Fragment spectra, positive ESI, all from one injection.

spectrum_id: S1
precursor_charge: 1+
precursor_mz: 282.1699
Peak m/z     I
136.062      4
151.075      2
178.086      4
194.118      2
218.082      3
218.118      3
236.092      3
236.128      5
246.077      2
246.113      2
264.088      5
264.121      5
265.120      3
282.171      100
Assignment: Best ion formula, uncertain: C15H24NO4+. tR 1.1 min.
Fragment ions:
- 136.062 = C4H10NO4+
- 151.075 = C9H11O2+
- 178.086 = C10H12NO2+
- 194.118 = C11H16NO2+ (loss of C4H8O2)
- 218.118 = C13H16NO2+ (loss of C2H8O2)
- 236.128 = C13H18NO3+ (loss of C2H6O)
- 282.171 = C15H24NO4+ precursor

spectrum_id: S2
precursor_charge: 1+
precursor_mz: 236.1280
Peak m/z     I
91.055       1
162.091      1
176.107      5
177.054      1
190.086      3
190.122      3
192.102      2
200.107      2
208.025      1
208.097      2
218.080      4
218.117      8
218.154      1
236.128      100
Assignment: Ion formula C13H18NO3+; adduct and structure open. This scan alone may not settle the call. tR 1.1 min.
Fragment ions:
- 91.055 = C7H7+
- 162.091 = C10H12NO+ (loss of C3H6O2)
- 176.107 = C11H14NO+ (loss of C2H4O2)
- 177.054 = C10H9O3+ (loss of C3H9N)
- 190.086 = C11H12NO2+ (loss of C2H6O)
- 192.102 = C11H14NO2+ (loss of C2H4O)
- 200.107 = C13H14NO+ (loss of 2 H2O)
- 208.097 = C11H14NO3+ (loss of C2H4)
- 236.128 = C13H18NO3+ precursor

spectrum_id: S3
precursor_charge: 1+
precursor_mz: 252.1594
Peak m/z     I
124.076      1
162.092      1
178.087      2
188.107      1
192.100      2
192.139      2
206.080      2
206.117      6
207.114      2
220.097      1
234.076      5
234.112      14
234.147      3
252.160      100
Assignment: Best ion formula, uncertain: C14H22NO3+. tR 1.2 min.

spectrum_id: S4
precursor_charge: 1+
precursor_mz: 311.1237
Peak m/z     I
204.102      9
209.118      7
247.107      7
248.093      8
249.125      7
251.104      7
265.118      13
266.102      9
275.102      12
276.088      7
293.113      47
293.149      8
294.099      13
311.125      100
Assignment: Ion C14H19N2O6+, likely [M+H]+ of C14H18N2O6; structure open. tR 1.2 min.
Fragment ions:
- 204.102 = C12H14NO2+
- 209.118 = C12H17O3+
- 248.093 = C13H14NO4+ (loss of CH5NO2)
- 249.125 = C13H17N2O3+ (loss of CH2O3)
- 251.104 = C12H15N2O4+ (loss of C2H4O2)
- 276.088 = C14H14NO5+ (loss of H2O + NH3)
- 294.099 = C14H16NO6+ (loss of NH3)
- 311.125 = C14H19N2O6+ precursor

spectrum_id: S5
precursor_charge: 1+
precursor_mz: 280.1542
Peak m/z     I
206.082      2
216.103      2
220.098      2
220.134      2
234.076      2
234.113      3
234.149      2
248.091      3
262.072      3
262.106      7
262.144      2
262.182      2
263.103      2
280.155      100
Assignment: Ion formula C15H22NO4+; adduct and structure open. tR 1.2 min.
Fragment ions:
- 206.082 = C11H12NO3+ (loss of C4H10O)
- 216.103 = C13H14NO2+ (loss of C2H8O2)
- 220.098 = C12H14NO3+ (loss of C3H8O)
- 220.134 = C13H18NO2+ (loss of C2H4O2)
- 234.113 = C13H16NO3+ (loss of C2H6O)
- 262.144 = C15H20NO3+ (loss of H2O)
- 280.155 = C15H22NO4+ precursor

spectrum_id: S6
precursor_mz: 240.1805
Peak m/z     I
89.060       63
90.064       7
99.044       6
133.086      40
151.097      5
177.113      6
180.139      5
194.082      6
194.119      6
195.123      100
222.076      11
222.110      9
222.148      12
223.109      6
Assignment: Ion C10H26NO5+, likely [M+NH4]+ of C10H22O5; structure open. This scan alone may not settle the call. tR 1.2 min.
Fragment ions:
- 89.060 = C4H9O2+
- 99.044 = C5H7O2+
- 151.097 = C6H15O4+ (loss of C4H11NO)
- 177.113 = C8H17O4+ (loss of C2H9NO)
- 195.123 = C8H19O5+ (loss of C2H7N)

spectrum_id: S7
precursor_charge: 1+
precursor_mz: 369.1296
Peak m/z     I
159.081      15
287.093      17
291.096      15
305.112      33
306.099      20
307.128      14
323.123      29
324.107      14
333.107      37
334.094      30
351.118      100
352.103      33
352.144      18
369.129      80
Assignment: Ion formula C16H21N2O8+; adduct and structure open. This scan alone may not settle the call. tR 1.2 min.

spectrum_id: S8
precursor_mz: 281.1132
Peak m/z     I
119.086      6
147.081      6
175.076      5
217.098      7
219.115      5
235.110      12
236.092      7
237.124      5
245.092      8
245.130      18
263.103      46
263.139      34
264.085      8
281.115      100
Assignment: Ion formula C13H17N2O5+; adduct and structure open. This scan alone may not settle the call. tR 1.2 min.
Fragment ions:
- 119.086 = C9H11+
- 147.081 = C10H11O+
- 175.076 = C11H11O2+
- 217.098 = C12H13N2O2+ (loss of CH2O2 + H2O)
- 219.115 = C12H15N2O2+ (loss of CH2O3)
- 236.092 = C12H14NO4+ (loss of CH3NO)
- 237.124 = C12H17N2O3+ (loss of CO2)
- 263.103 = C13H15N2O4+ (loss of H2O)
- 281.115 = C13H17N2O5+ precursor

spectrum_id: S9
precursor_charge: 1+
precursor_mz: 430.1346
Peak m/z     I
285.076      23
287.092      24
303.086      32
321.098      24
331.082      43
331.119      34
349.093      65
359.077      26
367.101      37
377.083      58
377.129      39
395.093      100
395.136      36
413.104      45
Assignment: Ion formula C18H24NO11+; adduct and structure open. tR 1.3 min.
Fragment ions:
- 285.076 = C16H13O5+
- 287.092 = C16H15O5+
- 303.086 = C16H15O6+
- 321.098 = C16H17O7+
- 331.082 = C17H15O7+ (loss of CH9NO4)
- 349.093 = C17H17O8+ (loss of CH7NO3)
- 359.077 = C18H15O8+ (loss of H9NO3)

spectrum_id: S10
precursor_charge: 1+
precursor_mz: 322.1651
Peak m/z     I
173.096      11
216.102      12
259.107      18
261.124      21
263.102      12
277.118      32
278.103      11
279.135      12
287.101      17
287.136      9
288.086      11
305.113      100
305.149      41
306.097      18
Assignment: Best ion formula, uncertain: C17H24NO5+. This scan alone may not settle the call. Some main peaks are unassigned, so the spectrum may be mixed. tR 1.3 min.

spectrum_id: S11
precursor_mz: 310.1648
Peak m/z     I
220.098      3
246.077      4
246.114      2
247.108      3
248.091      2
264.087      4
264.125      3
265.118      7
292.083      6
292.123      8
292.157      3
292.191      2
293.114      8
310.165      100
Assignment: Best ion formula, uncertain: C16H24NO5+. tR 1.4 min.

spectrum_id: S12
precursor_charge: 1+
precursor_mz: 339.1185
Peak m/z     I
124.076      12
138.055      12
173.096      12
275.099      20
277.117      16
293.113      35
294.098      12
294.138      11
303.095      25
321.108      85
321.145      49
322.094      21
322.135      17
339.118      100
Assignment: Ion C15H19N2O7+, likely [M+H]+ of C15H18N2O7; structure open. tR 1.5 min.

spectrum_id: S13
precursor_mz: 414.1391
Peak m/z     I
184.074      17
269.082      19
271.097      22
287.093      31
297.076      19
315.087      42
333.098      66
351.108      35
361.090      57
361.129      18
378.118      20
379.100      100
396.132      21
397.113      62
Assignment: Ion C18H24NO10+, likely [M+NH4]+ of C18H20O10; structure open. tR 1.5 min.
Fragment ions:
- 184.074 = C9H12O4+•
- 269.082 = C16H13O4+
- 271.097 = C16H15O4+
- 287.093 = C16H15O5+
- 297.076 = C17H13O5+
- 315.087 = C17H15O6+ (loss of CH9NO4)
- 333.098 = C17H17O7+ (loss of CH7NO3)
- 351.108 = C17H19O8+ (loss of CH5NO2)
- 397.113 = C18H21O10+ (loss of NH3)

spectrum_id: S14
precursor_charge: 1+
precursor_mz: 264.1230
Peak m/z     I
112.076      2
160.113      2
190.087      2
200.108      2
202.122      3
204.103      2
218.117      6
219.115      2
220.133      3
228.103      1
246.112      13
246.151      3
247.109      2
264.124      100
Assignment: Ion formula C14H18NO4+; adduct and structure open. tR 1.5 min.

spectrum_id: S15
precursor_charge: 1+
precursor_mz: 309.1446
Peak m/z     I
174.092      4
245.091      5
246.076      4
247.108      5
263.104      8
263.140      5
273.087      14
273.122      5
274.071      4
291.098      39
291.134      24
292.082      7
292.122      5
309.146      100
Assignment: Best ion formula, uncertain: C15H21N2O5+. tR 1.5 min.

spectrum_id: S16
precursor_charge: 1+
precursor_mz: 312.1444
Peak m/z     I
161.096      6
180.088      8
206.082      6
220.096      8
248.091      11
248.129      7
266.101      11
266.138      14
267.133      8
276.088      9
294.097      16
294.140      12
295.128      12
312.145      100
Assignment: Ion C15H22NO6+, likely [M+H]+ of C15H21NO6; structure open. tR 1.5 min.
Fragment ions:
- 161.096 = C11H13O+
- 180.088 = C6H14NO5+
- 206.082 = C11H12NO3+
- 248.129 = C14H18NO3+ (loss of CH2O2 + H2O)
- 312.145 = C15H22NO6+ precursor

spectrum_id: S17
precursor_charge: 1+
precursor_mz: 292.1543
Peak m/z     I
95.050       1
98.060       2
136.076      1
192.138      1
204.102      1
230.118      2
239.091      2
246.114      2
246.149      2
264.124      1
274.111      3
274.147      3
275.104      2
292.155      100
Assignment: Best ion formula, uncertain: C16H22NO4+. tR 1.5 min.
Fragment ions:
- 95.050 = C6H7O+
- 98.060 = C5H8NO+
- 136.076 = C8H10NO+
- 192.138 = C12H18NO+
- 204.102 = C12H14NO2+ (loss of C4H8O2)
- 230.118 = C14H16NO2+ (loss of C2H6O2)
- 246.114 = C14H16NO3+ (loss of C2H6O)
- 246.149 = C15H20NO2+ (loss of CH2O2)
- 264.124 = C14H18NO4+ (loss of C2H4)
- 292.155 = C16H22NO4+ precursor

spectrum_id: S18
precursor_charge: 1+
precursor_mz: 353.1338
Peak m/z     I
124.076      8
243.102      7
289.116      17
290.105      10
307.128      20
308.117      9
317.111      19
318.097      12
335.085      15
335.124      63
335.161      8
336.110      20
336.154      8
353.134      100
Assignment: Best ion formula, uncertain: C16H21N2O7+. tR 1.6 min.

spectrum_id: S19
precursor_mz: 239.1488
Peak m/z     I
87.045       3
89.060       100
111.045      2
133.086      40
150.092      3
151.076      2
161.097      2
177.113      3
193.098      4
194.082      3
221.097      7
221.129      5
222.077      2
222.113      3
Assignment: [M+H]+ of C10H22O6, probably pentaethylene glycol, OCCOCCOCCOCCOCCO. tR 1.6 min.
Fragment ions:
- 89.060 = C4H9O2+ (piece *CCOCCO)
Possible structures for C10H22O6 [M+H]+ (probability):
- pentaethylene glycol, OCCOCCOCCOCCOCCO 76%
- none of these 24%

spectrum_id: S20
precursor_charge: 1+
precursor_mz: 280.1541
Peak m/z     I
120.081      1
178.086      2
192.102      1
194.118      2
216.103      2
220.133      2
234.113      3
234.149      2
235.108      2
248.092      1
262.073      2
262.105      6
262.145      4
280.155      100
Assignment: Ion formula C15H22NO4+; adduct and structure open. tR 1.6 min.
Fragment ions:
- 120.081 = C8H10N+
- 178.086 = C10H12NO2+
- 192.102 = C11H14NO2+ (loss of C4H8O2)
- 194.118 = C11H16NO2+ (loss of C4H6O2)
- 216.103 = C13H14NO2+ (loss of C2H8O2)
- 220.133 = C13H18NO2+ (loss of C2H4O2)
- 234.113 = C13H16NO3+ (loss of C2H6O)
- 234.149 = C14H20NO2+ (loss of CH2O2)
- 262.145 = C15H20NO3+ (loss of H2O)
- 280.155 = C15H22NO4+ precursor

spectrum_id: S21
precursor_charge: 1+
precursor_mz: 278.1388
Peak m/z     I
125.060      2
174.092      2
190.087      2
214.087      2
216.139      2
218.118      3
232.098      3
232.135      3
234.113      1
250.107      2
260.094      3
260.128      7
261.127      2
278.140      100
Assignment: Ion formula C15H20NO4+; adduct and structure open. tR 1.6 min.
Fragment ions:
- 125.060 = C7H9O2+
- 174.092 = C11H12NO+
- 190.087 = C11H12NO2+ (loss of C4H8O2)
- 214.087 = C13H12NO2+ (loss of C2H8O2)
- 216.139 = C14H18NO+ (loss of CH2O3)
- 218.118 = C13H16NO2+ (loss of C2H4O2)
- 232.098 = C13H14NO3+ (loss of C2H6O)
- 232.135 = C14H18NO2+ (loss of CH2O2)
- 234.113 = C13H16NO3+ (loss of C2H4O)
- 278.140 = C15H20NO4+ precursor

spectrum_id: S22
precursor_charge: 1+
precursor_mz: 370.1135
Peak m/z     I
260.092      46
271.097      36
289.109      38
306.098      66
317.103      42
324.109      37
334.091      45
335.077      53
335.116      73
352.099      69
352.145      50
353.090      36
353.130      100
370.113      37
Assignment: Best ion formula, uncertain: C16H20NO9+. tR 1.6 min.

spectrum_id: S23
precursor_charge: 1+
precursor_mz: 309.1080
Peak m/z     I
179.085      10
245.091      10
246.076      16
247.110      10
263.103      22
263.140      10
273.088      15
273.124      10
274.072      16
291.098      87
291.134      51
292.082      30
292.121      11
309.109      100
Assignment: Ion C14H17N2O6+, likely [M+H]+ of C14H16N2O6; structure open. tR 1.6 min.
Fragment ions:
- 246.076 = C13H12NO4+ (loss of CH5NO2)
- 263.103 = C13H15N2O4+ (loss of CH2O2)
- 273.088 = C14H13N2O4+ (loss of 2 H2O)
- 274.072 = C14H12NO5+ (loss of H2O + NH3)
- 291.098 = C14H15N2O5+ (loss of H2O)
- 292.082 = C14H14NO6+ (loss of NH3)
- 309.109 = C14H17N2O6+ precursor
Possible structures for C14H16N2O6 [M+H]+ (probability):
- Indicaxanthin, O=C([O-])C1=CC(=CC=[N+]2CCCC2C(=O)O)CC(C(=O)O)N1 10%
- none of these 90%

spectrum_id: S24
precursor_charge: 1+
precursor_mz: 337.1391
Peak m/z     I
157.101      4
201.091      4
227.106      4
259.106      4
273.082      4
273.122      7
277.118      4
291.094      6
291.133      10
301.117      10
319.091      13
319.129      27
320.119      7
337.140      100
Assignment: Best ion formula, uncertain: C16H21N2O6+. tR 1.7 min.

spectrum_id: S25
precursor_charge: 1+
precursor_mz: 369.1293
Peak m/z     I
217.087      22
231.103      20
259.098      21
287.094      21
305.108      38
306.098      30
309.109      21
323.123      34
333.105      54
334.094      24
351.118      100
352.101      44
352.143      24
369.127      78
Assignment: Losses from the precursor: H2O + NH3 to 334.094, C2H4O2 to 309.109. tR 1.7 min.

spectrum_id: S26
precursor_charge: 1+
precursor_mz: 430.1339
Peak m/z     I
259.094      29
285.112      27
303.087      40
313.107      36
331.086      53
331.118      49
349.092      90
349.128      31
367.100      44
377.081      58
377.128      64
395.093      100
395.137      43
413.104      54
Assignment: Ion formula C18H24NO11+; adduct and structure open. This scan alone may not settle the call. tR 1.8 min.

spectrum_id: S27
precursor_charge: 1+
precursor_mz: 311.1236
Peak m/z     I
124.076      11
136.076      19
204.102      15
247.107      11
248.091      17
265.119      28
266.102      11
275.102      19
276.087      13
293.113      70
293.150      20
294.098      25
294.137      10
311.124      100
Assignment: Ion C14H19N2O6+, likely [M+H]+ of C14H18N2O6; structure open. tR 1.8 min.
Fragment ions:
- 124.076 = C7H10NO+
- 136.076 = C8H10NO+
- 204.102 = C12H14NO2+
- 265.119 = C13H17N2O4+ (loss of CH2O2)
- 276.087 = C14H14NO5+ (loss of H2O + NH3)
- 294.098 = C14H16NO6+ (loss of NH3)
- 311.124 = C14H19N2O6+ precursor

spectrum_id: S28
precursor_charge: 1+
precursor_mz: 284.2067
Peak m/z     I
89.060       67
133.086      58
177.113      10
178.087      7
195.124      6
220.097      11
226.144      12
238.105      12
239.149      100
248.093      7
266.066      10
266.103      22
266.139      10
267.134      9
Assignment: Ion C12H30NO6+, likely [M+NH4]+ of C12H26O6; structure open. tR 1.8 min.
Fragment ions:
- 89.060 = C4H9O2+
- 195.124 = C8H19O5+ (loss of C4H11NO)
- 239.149 = C10H23O6+ (loss of C2H7N)
Possible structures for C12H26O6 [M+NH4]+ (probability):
- 3,6,9,12,15-Pentaoxaheptadecan-1-ol, CCOCCOCCOCCOCCOCCO 41%
- none of these 59%

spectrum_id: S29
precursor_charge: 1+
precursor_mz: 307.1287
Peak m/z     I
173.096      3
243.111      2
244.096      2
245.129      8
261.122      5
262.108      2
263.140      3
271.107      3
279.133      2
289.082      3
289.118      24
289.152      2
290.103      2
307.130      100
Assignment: Ion formula C15H19N2O5+; adduct and structure open. tR 1.8 min.

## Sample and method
Source given for the study: environmental samples
Mass spectrometer: Q Exactive
Preparation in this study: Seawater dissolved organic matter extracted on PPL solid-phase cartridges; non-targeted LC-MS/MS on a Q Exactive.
Sample: extract: PPL solid-phase extraction; material: seawater dissolved organic matter, PPL extract; setting: California Current Ecosystem, summer 2019
Data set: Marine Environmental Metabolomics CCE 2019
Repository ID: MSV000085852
